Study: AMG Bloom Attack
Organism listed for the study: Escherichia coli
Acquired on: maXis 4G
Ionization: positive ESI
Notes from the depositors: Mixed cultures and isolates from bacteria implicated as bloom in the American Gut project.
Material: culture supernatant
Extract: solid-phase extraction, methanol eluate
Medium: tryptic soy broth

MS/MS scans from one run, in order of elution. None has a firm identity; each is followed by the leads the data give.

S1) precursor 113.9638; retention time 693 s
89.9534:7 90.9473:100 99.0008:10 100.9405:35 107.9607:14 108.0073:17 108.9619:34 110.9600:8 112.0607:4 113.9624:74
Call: Likely inorganic or metal-containing ion. Estimated probability 0.80.

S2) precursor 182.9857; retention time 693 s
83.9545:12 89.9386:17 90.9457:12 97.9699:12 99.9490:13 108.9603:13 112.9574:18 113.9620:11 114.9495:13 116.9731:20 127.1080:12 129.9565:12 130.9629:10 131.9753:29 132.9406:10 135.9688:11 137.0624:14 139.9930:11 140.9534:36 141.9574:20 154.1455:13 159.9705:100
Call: Likely inorganic or metal-containing ion. Estimated probability 0.65.

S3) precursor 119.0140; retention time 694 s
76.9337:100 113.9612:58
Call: Likely inorganic or metal-containing ion. Estimated probability 0.80.

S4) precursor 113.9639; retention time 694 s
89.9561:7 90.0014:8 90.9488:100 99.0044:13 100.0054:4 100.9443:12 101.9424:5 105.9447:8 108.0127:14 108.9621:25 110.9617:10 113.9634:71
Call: Likely inorganic or metal-containing ion. Estimated probability 0.80.

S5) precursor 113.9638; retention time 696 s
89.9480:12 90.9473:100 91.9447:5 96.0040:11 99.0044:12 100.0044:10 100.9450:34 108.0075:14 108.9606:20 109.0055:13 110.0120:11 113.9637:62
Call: Likely inorganic or metal-containing ion. Estimated probability 0.80.

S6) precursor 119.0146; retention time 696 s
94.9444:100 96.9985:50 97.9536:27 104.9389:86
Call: Likely inorganic or metal-containing ion. Estimated probability 0.65.

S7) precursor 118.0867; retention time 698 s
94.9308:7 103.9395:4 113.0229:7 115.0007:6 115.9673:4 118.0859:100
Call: Best ion formula, uncertain: C5H12NO2+. This scan alone may not settle the call.

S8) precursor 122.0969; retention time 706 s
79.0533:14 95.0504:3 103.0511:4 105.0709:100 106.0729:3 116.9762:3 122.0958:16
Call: Best ion formula, uncertain: C8H12N+. This scan alone may not settle the call.

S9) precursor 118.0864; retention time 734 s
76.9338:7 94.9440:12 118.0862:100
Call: Best ion formula, uncertain: C5H12NO2+.

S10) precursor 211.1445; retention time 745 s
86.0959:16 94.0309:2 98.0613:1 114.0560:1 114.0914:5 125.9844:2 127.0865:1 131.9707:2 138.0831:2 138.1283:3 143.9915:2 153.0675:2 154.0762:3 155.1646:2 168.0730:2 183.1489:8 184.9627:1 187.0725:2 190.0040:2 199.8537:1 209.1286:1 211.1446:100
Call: Tentatively Cyclo(proline-leucine), CC(C)CC1NC(=O)C2CCCN2C1=O or a related isomer (C11H18N2O2, [M+H]+). Likely class: Carboxylic acids and derivatives. Estimated probability 0.58.
Peaks:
- 86.0959: C5H12N+
- 114.0914: C6H12NO+
- 127.0865: C6H11N2O+
- 138.1283: C9H16N+
- 183.1489: C10H19N2O+
- 211.1446: C11H19N2O2+ precursor
Ranked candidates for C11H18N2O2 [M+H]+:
- Cyclo(proline-leucine), CC(C)CC1NC(=O)C2CCCN2C1=O, p=58%
- CCCCC1NC(=O)C2CCCN2C1=O, p=6%
- something else, p=36%

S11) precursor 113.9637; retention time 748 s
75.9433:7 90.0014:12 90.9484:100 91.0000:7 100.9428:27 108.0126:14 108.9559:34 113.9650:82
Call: Likely inorganic or metal-containing ion. Estimated probability 0.80.

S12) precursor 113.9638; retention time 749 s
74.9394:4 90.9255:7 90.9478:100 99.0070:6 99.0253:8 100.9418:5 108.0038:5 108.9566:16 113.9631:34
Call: Likely inorganic or metal-containing ion. Estimated probability 0.80.

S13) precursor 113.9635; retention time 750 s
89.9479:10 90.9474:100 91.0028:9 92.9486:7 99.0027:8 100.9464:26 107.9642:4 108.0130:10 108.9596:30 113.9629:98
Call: Likely inorganic or metal-containing ion. Estimated probability 0.80.

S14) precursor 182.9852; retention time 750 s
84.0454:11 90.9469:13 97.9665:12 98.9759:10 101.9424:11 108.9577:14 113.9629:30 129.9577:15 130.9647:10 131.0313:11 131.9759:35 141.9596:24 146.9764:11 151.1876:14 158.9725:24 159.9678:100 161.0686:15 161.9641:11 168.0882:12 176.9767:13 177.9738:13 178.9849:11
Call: Likely inorganic or metal-containing ion. Estimated probability 0.65.

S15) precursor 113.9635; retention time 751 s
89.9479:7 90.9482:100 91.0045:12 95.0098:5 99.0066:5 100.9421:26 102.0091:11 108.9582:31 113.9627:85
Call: Likely inorganic or metal-containing ion. Estimated probability 0.80.
